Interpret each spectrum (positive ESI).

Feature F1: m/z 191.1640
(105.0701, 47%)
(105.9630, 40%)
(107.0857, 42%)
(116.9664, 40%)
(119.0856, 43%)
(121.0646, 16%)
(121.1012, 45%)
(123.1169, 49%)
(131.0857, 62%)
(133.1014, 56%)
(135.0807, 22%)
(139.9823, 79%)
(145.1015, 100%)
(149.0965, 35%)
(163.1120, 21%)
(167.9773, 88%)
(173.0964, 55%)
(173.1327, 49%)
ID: Unknown. Elutes at 412 s.

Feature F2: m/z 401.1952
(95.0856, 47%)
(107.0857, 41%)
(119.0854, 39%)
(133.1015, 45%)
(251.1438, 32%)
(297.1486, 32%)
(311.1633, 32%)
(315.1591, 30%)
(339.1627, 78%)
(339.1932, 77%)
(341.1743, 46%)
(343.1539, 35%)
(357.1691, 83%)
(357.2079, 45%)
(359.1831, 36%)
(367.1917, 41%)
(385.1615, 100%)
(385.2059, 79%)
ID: By mass alone: 133.1015 C10H13+, 119.0854 C9H11+, 107.0857 C8H11+, 95.0856 C7H11+. Elutes at 414 s.

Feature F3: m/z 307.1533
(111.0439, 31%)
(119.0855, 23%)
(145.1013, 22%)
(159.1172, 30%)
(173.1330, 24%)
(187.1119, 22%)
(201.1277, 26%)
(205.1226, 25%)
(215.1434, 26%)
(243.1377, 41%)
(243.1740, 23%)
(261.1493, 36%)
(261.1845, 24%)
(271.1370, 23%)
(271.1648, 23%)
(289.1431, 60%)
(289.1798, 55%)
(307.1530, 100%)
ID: By mass alone: 173.1330 C13H17+, 159.1172 C12H15+, 119.0855 C9H11+, 111.0439 C6H7O2+. Elutes at 415 s.

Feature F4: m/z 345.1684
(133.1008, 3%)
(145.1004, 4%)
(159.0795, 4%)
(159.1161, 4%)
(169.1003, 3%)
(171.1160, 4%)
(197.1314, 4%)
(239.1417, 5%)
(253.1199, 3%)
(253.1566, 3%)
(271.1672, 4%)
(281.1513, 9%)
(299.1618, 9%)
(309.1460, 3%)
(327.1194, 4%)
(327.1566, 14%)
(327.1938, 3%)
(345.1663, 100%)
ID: By mass alone: 133.1008 C10H13+. Elutes at 418 s.

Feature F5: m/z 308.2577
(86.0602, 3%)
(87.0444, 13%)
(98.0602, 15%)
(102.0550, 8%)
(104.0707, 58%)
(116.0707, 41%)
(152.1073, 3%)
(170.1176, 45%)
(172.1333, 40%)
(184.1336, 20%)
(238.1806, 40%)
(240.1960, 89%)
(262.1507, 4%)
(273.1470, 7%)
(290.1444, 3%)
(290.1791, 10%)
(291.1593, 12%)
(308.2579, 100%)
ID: By mass alone: 172.1333 C9H18NO2+, 170.1176 C9H16NO2+, 116.0707 C5H10NO2+, 104.0707 C4H10NO2+, 102.0550 C4H8NO2+, 98.0602 C5H8NO+, 87.0444 C4H7O2+. Elutes at 420 s.

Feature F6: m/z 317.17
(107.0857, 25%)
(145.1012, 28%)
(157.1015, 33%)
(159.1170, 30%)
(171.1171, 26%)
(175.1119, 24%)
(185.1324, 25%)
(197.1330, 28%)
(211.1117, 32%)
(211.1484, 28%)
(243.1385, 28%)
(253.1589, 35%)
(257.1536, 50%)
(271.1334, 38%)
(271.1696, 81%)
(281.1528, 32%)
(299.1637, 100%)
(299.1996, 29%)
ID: By mass alone: 171.1171 C13H15+, 159.1170 C12H15+, 107.0857 C8H11+. Elutes at 420 s.

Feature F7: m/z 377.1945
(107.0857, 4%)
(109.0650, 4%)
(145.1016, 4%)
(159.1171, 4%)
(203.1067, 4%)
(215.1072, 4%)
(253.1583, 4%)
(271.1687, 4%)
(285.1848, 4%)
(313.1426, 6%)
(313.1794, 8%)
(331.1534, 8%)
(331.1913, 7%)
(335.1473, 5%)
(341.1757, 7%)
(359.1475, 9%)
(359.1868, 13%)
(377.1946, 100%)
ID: By mass alone: 159.1171 C12H15+, 109.0650 C7H9O+, 107.0857 C8H11+. Elutes at 421 s.

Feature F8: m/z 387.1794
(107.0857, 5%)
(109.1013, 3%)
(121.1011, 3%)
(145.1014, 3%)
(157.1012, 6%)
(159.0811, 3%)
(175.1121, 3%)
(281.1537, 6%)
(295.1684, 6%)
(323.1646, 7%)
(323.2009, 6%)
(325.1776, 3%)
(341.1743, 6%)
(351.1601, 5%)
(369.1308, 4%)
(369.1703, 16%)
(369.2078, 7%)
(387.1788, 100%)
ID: By mass alone: 121.1011 C9H13+, 109.1013 C8H13+, 107.0857 C8H11+. Elutes at 422 s.

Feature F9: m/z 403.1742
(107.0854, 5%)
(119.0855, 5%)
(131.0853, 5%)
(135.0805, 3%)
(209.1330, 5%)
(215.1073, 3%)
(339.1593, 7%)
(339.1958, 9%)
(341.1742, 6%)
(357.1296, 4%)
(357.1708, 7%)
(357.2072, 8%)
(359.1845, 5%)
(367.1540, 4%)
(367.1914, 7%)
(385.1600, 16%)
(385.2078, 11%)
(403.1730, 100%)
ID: By mass alone: 135.0805 C9H11O+, 131.0853 C10H11+, 119.0855 C9H11+, 107.0854 C8H11+. Elutes at 423 s.

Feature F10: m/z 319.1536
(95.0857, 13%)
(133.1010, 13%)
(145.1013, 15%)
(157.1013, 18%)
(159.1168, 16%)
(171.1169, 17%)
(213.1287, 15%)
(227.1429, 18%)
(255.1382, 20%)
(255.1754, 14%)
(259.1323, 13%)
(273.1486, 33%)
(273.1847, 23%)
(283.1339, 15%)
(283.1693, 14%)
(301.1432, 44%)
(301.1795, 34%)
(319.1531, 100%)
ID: By mass alone: 171.1169 C13H15+, 159.1168 C12H15+, 133.1010 C10H13+, 95.0857 C7H11+. Elutes at 424 s.

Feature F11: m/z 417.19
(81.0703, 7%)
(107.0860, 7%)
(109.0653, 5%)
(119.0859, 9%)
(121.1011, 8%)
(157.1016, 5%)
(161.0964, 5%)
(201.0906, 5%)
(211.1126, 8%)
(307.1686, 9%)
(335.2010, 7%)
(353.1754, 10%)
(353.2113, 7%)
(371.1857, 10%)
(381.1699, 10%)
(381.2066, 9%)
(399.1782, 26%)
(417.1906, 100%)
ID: By mass alone: 121.1011 C9H13+, 119.0859 C9H11+, 109.0653 C7H9O+, 107.0860 C8H11+, 81.0703 C6H9+. Elutes at 424 s.

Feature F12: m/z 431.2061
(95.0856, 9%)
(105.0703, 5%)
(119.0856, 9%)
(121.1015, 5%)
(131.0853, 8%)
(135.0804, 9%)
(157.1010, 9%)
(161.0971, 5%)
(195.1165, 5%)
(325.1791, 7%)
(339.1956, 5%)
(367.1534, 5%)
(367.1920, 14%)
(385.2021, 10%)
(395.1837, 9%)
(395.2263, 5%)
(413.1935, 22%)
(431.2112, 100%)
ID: By mass alone: 135.0804 C9H11O+, 131.0853 C10H11+, 121.1015 C9H13+, 119.0856 C9H11+, 105.0703 C8H9+, 95.0856 C7H11+. Elutes at 427 s.

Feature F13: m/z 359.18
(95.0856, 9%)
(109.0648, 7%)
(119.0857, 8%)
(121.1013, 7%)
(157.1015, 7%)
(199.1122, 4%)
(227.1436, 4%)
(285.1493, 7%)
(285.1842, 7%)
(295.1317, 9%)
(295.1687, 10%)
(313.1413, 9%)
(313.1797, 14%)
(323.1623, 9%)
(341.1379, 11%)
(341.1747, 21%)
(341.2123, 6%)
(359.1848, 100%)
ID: Probably not a sample metabolite as such: calcium adduct ion, CaC16H33NO3S+. Elutes at 428 s.

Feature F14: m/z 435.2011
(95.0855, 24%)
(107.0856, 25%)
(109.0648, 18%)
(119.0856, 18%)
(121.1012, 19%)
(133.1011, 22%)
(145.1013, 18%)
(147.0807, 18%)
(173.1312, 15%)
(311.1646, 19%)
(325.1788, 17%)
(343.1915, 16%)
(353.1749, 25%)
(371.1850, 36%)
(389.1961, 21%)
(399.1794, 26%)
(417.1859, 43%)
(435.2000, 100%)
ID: By mass alone: 133.1011 C10H13+, 121.1012 C9H13+, 119.0856 C9H11+, 109.0648 C7H9O+, 107.0856 C8H11+, 95.0855 C7H11+. Elutes at 428 s.

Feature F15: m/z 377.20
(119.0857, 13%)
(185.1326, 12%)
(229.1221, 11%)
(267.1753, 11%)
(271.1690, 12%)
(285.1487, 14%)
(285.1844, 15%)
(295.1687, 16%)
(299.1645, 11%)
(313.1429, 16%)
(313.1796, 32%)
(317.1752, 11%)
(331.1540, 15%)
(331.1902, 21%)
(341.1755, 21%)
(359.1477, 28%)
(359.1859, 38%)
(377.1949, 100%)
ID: Probably not a sample metabolite as such: calcium adduct ion, CaC17H36NO3Cl+. Elutes at 428 s.

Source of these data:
Source given for the study: environmental samples
Mass spectrometer: Q Exactive
Latitude and longitude as deposited: 34.85 N, 121.53 W
Material: seawater dissolved organic matter
Extract: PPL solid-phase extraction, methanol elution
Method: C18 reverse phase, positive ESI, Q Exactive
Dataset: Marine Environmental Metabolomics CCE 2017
